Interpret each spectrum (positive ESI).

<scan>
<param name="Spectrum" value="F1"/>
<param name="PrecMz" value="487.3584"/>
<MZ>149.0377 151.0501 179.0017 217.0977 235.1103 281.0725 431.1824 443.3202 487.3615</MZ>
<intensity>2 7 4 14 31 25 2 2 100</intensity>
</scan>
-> Tentative composition C25H52NaO7+. Another ion of the same compound would help confirm this. Observed at 126 s.

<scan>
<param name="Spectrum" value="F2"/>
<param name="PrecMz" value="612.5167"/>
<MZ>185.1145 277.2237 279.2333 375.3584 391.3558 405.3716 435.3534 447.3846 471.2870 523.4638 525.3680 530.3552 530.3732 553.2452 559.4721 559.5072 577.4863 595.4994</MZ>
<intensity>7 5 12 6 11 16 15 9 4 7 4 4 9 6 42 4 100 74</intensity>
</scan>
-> C36H70NO6+; most likely C36H66O6 as [M+NH4]+. No structure assigned. Confidence 0.84. Observed at 125 s.
Peak formulas, by exact mass: m/z 279.2333 C18H31O2+; m/z 405.3716 C27H49O2+; m/z 559.4721 C36H63O4+ (loss of 2 H2O + NH3); m/z 577.4863 C36H65O5+ (loss of H2O + NH3); m/z 595.4994 C36H67O6+ (loss of NH3)

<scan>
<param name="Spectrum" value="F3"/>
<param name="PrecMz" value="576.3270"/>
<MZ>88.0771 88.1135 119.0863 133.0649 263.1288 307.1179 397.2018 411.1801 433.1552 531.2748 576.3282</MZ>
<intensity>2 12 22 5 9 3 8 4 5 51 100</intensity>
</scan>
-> Formula candidates: C26H52NNaO9P+ 0.56. Top candidate: [M+Na]+ of C26H52NO9P. If C26H52NNaO9P+: main product ions: 531.2748 C24H45NaO9P+, 411.1801 C17H32O9P+, 397.2018 C17H34O8P+, 263.1288 C15H19O4+, 133.0649 C9H9O+, 119.0863 C9H11+, 88.1135 C5H14N+, 88.0771 C4H10NO+. Observed at 122 s.

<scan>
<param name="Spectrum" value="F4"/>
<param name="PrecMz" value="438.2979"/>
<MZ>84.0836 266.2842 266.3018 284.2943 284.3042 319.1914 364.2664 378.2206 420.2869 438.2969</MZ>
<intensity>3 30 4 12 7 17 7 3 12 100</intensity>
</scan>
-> Likely the lipid LPE O-16:1 (C21H44NO6P, [M+H]+). Confidence 0.88. Observed at 116 s.
Peak formulas, by exact mass: m/z 266.2842 C18H36N+; m/z 284.2943 C18H38NO+; m/z 420.2869 C21H43NO5P+ (loss of H2O); m/z 438.2969 C21H45NO6P+ precursor

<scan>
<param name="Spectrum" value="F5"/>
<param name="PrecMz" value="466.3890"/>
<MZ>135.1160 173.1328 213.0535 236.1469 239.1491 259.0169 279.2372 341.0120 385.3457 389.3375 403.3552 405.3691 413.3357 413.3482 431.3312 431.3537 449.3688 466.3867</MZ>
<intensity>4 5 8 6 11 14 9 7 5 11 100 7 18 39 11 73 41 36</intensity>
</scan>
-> The ion is C28H52NO4+. A better scan would help confirm this. Observed at 118 s.

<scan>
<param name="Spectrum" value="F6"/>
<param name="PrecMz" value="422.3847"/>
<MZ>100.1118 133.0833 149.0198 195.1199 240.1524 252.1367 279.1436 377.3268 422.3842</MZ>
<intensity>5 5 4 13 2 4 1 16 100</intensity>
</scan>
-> Tentative composition C23H52NO5+. A better scan would help confirm this. Observed at 126 s.

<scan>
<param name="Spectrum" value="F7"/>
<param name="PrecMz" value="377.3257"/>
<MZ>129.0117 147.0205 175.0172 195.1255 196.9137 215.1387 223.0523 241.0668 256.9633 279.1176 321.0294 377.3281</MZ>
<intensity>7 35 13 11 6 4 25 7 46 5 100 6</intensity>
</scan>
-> Tentative composition C21H45O5+. Observed at 126 s.

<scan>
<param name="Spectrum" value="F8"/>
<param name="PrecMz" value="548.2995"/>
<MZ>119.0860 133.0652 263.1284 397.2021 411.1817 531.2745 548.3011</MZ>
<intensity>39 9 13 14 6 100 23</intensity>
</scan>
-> C33H42NO6+; most likely C33H38O6 as [M+NH4]+. No structure assigned. Confidence 0.90. Observed at 125 s.
Peak formulas, by exact mass: m/z 119.0860 C9H11+; m/z 133.0652 C9H9O+; m/z 263.1284 C15H19O4+; m/z 397.2021 C24H29O5+; m/z 411.1817 C24H27O6+; m/z 531.2745 C33H39O6+ (loss of NH3); m/z 548.3011 C33H42NO6+ precursor

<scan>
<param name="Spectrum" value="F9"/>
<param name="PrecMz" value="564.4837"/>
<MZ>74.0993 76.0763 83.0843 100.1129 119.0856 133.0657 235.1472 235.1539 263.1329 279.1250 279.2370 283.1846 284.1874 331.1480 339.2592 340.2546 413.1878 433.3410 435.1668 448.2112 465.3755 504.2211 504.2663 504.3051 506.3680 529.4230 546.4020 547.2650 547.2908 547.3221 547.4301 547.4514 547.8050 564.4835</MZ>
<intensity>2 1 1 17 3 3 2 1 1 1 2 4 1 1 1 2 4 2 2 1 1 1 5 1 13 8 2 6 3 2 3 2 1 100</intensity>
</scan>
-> Small ions: 119.0856 C9H11+, 100.1129 C6H14N+, 76.0763 C3H10NO+. Observed at 119 s.

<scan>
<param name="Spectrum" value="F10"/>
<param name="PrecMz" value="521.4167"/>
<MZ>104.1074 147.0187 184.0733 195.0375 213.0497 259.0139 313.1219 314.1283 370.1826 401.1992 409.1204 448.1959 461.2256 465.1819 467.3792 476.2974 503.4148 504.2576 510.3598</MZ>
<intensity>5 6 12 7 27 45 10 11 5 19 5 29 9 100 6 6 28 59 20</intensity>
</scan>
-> Tentative composition C32H57O5+. Much of the strong signal is not assigned to this ion. Observed at 116 s.

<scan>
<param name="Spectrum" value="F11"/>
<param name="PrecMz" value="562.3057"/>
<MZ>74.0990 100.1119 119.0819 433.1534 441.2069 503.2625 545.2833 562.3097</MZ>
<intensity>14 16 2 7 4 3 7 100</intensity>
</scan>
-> Precursor loses NH3 to 545.2833. Small ions: 119.0819 C4H11N2O2+, 100.1119 C6H14N+. Observed at 125 s.

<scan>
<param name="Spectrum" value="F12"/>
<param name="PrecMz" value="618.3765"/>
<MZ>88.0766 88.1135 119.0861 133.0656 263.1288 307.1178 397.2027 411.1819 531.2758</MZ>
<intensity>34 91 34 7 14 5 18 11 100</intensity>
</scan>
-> Small ions: 119.0861 C9H11+, 88.0766 C4H10NO+. Observed at 123 s.

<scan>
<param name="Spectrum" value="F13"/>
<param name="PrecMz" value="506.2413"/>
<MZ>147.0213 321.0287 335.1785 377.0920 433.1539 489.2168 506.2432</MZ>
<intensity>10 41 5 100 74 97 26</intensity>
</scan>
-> C23H42NO7P2+; most likely C23H38O7P2 as [M+NH4]+. No structure assigned. Confidence 0.81. Observed at 121 s.
Peak formulas, by exact mass: m/z 147.0213 C5H8O3P+; m/z 321.0287 C11H15O7P2+; m/z 335.1785 C19H28O3P+; m/z 377.0920 C15H23O7P2+; m/z 433.1539 C19H31O7P2+ (loss of C4H11N); m/z 489.2168 C23H39O7P2+ (loss of NH3); m/z 506.2432 C23H42NO7P2+ precursor
Structure candidates for C23H38O7P2 [M+NH4]+, most likely first: CC(C)(C)c1cc(C(C)(C)C)c(OP2OCC3(CO2)COP(=O)(O)OC3)c(C(C)(C)C)c1 (in silico) (18%); something else (82%)

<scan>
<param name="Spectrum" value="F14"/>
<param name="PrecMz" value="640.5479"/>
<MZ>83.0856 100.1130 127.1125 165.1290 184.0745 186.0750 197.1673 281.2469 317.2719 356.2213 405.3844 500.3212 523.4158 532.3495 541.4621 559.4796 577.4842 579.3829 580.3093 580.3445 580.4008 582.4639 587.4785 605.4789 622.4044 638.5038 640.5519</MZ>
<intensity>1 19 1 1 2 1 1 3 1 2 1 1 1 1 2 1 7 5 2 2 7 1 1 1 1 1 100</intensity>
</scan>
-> Small ions: 165.1290 C11H17O+, 100.1130 C6H14N+, 83.0856 C6H11+. Observed at 112 s.

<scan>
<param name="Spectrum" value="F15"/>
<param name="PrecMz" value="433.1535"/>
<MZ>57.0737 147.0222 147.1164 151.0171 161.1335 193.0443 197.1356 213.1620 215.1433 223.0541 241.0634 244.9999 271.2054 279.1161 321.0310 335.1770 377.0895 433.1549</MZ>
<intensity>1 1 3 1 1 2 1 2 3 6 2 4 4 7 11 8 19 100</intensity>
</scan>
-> C24H27NaO4P+; most likely C24H27O4P as [M+Na]+. No structure assigned. Another ion of the same compound would help confirm this. Confidence 0.74. Observed at 123 s.
Peak formulas, by exact mass: m/z 147.1164 C11H15+; m/z 161.1335 C12H17+; m/z 215.1433 C15H19O+; m/z 321.0310 C16H11NaO4P+; m/z 433.1549 C24H27NaO4P+ precursor

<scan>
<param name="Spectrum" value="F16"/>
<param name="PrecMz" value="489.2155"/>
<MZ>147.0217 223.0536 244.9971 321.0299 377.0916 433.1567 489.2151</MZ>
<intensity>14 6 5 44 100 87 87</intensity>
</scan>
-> Tentative composition C23H39O7P2+. Another ion of the same compound would help confirm this. Confidence 0.77. Observed at 124 s.
Peak formulas, by exact mass: m/z 147.0217 C5H8O3P+; m/z 223.0536 C11H12O3P+; m/z 244.9971 C5H11O7P2+; m/z 321.0299 C11H15O7P2+; m/z 377.0916 C15H23O7P2+; m/z 433.1567 C19H31O7P2+ (loss of C4H8); m/z 489.2151 C23H39O7P2+ precursor

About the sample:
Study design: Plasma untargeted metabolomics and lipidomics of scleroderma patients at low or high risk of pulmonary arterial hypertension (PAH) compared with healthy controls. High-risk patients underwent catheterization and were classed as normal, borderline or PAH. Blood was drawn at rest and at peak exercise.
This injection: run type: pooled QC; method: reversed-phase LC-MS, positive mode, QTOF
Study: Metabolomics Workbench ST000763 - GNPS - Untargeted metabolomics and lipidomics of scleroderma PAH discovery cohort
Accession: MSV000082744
